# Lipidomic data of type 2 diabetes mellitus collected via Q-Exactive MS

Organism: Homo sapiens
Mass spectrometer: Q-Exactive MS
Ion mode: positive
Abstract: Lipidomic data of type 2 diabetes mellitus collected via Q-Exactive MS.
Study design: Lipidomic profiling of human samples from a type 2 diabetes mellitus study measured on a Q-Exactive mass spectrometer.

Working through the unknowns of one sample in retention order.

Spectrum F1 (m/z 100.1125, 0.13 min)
HIGH (above 25% of base peak): m/z 59.0499, 83.0861 [C6H11+], 100.1125 [C6H14N+ (precursor)]
MID (5-25%): m/z 55.0551 [C4H7+]
LOW (below 5%): m/z 56.0503, 57.0343, 58.0660, 60.0452, 82.0658, 84.0895
Call: Ion formula C6H14N+; adduct and structure open. Estimated probability 0.97.

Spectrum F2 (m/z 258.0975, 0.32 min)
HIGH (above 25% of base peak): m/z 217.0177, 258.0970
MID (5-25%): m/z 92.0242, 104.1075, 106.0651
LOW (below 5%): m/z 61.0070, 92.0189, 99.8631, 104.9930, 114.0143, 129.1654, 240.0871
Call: Small ions: 106.0651 C7H8N+, 104.1075 C5H14NO+, 92.0242 C4H2N3+.

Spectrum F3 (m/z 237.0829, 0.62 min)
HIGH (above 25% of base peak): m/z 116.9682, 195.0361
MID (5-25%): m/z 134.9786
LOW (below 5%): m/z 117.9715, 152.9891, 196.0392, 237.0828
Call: Reads as calcium adduct ion (CaC8H21O3S+). Estimated probability 0.93.

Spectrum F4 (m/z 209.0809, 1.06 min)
HIGH (above 25% of base peak): m/z 149.0233 [C8H5O3+]
MID (5-25%): m/z 84.9603, 92.0192, 149.0589
LOW (below 5%): m/z 83.0498, 106.9482, 107.0491, 141.1350, 150.0268, 167.9632
Call: Tentative composition C11H13O4+. This spectrum alone may not be enough to confirm it. Estimated probability 0.83.
Possible structures for C11H12O4 [M+H]+ (probability): 2-propoxycarbonylbenzoic acid, CCCOC(=O)c1ccccc1C(=O)O 0.15; other 0.85

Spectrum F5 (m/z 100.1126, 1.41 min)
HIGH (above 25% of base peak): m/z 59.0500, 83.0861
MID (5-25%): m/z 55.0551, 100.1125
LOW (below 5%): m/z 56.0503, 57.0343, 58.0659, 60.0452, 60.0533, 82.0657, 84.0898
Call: Ion formula C6H14N+; adduct and structure open.

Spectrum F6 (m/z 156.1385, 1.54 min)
HIGH (above 25% of base peak): m/z 58.0659 [C3H8N+], 98.0968 [C6H12N+], 110.0716, 156.1382 [C9H18NO+ (precursor)]
MID (5-25%): m/z 70.0657 [C4H8N+], 74.9315, 96.0810 [C6H10N+], 98.9848, 114.9529
LOW (below 5%): m/z 56.0502, 59.0694, 73.0766, 81.0704, 95.0607, 97.0052, 97.0763, 99.0807 [C6H11O+], 99.0998, 111.0916, 114.0912, 115.0867, 115.9570
Call: [M+H]+ of C9H17NO; best candidate, uncertain: Triacetonamine, CC1(C)CC(=O)CC(C)(C)N1. Estimated probability 0.65.
Possible structures for C9H17NO [M+H]+ (probability): Triacetonamine, CC1(C)CC(=O)CC(C)(C)N1 0.65; other 0.35

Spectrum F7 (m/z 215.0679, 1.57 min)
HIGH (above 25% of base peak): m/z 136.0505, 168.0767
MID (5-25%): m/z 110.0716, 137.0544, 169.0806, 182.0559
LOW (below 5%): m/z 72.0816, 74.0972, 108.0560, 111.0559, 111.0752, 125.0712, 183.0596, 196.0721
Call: Small ions: 136.0505 C6H6N3O+, 110.0716 C5H8N3+. Possible markers: 110.0716 (histidine immonium).

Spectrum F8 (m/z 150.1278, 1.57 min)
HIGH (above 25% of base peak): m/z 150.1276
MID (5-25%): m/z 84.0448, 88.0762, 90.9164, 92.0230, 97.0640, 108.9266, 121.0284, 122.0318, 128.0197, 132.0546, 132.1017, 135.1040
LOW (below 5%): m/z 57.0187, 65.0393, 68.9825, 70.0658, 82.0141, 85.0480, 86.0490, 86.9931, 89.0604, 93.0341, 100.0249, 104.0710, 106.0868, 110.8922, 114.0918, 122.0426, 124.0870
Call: Tentative composition C10H16N+. This spectrum alone may not be enough to confirm it.

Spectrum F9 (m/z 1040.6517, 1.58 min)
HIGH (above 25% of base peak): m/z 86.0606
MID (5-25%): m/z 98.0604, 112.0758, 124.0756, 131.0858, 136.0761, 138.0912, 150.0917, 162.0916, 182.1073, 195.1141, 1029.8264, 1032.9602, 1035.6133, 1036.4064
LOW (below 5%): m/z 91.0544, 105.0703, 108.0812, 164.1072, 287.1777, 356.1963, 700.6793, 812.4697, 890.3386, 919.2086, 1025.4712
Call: Small ions: 150.0917 C9H12NO+, 136.0761 C8H10NO+, 131.0858 C10H11+, 112.0758 C6H10NO+, 98.0604 C5H8NO+, 86.0606 C4H8NO+.

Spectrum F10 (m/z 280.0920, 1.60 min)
HIGH (above 25% of base peak): m/z 104.1074 [C5H14NO+], 149.0233, 162.1122 [C7H16NO3+], 221.0183 [C5H11NaO6P+], 280.0923 [C8H20NNaO6P+ (precursor)]
MID (5-25%): m/z 57.0706 [C4H9+], 71.0497 [C4H7O+], 82.9899, 83.0496 [C5H7O+], 85.0289 [C4H5O2+], 86.0970 [C5H12N+], 97.0054, 150.0265, 183.0416 [C5H12O5P+], 201.0510
LOW (below 5%): m/z 58.0659, 60.0815, 71.0862, 75.0671, 75.9715, 81.0700, 101.0605, 116.9125, 119.0705, 135.0204, 163.1159, 165.0309, 167.0337, 197.0578 [C6H14O5P+], 215.0675, 219.0562, 221.0797
Call: Tentative composition C8H20NNaO6P+. Estimated probability 0.82.

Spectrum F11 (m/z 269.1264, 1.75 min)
HIGH (above 25% of base peak): m/z 58.0660 [C3H8N+], 76.0764 [C3H10NO+], 137.0457, 155.0538, 182.0575 [C10H9NNaO+], 205.0238, 210.0523 [C11H9NNaO2+], 269.1266 [C14H18N2NaO2+ (precursor)]
MID (5-25%): m/z 92.0234, 123.1167 [C9H15+], 136.0491, 140.1432
LOW (below 5%): m/z 56.0502, 59.0499, 72.0814, 74.0606, 84.0814, 87.0445, 89.0602, 92.0182, 95.0223, 98.0972, 116.1071, 121.0649, 123.0414, 123.0807, 128.0703, 135.0441, 137.0965, 179.0341, 181.0845, 183.0621, 209.0775, 209.1156, 211.0561, 215.1795
Call: Tentative composition C14H18N2NaO2+. This ion alone may not settle the call. Estimated probability 0.76.

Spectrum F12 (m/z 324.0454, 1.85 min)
HIGH (above 25% of base peak): m/z 99.0445 [C5H7O2+], 169.0050 [C8H6ClO2+], 214.0265 [C9H9ClNO3+], 324.0456 [C15H15ClNO3S+ (precursor)]
MID (5-25%): m/z 111.0267 [C6H7S+], 138.0372 [C7H8NS+], 141.0102 [C7H6ClO+], 154.0321 [C7H8NOS+], 156.0477 [C7H10NOS+], 249.1940
LOW (below 5%): m/z 71.0499, 85.0289, 110.0188, 113.0155 [C6H6Cl+], 120.0809, 146.0594, 158.1177, 168.0213, 170.0084, 178.0859, 215.0300, 265.1427, 278.0390, 279.0238, 306.0345
Call: Tentative composition C15H15ClNO3S+. Estimated probability 0.69.
Possible structures for C15H14ClNO3S [M+H]+ (probability): O=C(O)C(c1ccc(Cl)cc1)[N+]1([O-])CCc2sccc2C1 (in silico) 0.09; O=C(O)C(c1ccccc1Cl)[N+]1([O-])CCc2sccc2C1 (in silico) 0.05; other 0.86

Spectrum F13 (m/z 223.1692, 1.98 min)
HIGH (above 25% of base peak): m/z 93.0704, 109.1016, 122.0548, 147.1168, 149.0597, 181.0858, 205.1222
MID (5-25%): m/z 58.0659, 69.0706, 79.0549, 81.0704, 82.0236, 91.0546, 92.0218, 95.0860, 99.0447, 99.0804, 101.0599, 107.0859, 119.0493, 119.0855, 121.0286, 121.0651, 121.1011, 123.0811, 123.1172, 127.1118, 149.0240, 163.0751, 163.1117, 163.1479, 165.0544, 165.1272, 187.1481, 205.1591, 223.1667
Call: C14H23O2+; most likely C14H22O2 as [M+H]+. No structure assigned.

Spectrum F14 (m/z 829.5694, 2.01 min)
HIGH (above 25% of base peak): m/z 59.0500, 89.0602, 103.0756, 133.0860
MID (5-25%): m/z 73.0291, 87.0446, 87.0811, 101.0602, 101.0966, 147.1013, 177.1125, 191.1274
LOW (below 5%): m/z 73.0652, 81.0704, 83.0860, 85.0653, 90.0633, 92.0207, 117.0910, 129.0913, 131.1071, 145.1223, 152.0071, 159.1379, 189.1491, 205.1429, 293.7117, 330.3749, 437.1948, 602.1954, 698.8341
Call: Small ions: 133.0860 C6H13O3+, 103.0756 C5H11O2+, 101.0966 C6H13O+, 101.0602 C5H9O2+, 89.0602 C4H9O2+, 87.0811 C5H11O+, 87.0446 C4H7O2+, 73.0291 C3H5O2+. Possible markers: 133.0860 (polyethylene glycol unit), 89.0602 (polyethylene glycol unit).

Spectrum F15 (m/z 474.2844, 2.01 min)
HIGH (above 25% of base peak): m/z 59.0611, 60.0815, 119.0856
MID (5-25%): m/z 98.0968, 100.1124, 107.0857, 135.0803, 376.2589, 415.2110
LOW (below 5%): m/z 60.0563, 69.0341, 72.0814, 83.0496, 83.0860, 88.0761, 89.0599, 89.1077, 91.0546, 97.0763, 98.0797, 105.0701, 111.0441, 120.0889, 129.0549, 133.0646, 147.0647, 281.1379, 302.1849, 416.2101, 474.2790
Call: Small ions: 119.0856 C9H11+, 107.0857 C8H11+, 100.1124 C6H14N+, 98.0968 C6H12N+, 60.0815 C3H10N+.
